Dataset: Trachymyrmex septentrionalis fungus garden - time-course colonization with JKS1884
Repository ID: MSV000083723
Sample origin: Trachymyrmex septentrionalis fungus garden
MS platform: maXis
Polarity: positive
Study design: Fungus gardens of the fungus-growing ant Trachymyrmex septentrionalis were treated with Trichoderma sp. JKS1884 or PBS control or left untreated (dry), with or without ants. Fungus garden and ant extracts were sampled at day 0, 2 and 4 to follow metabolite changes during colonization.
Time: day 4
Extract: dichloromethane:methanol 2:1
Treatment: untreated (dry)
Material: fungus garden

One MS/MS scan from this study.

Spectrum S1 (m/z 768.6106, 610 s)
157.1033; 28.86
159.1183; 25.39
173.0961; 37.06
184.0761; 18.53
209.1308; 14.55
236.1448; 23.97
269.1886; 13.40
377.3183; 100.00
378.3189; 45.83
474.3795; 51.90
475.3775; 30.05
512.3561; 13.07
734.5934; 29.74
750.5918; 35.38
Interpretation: Ion formula probably C48H82NO6+.
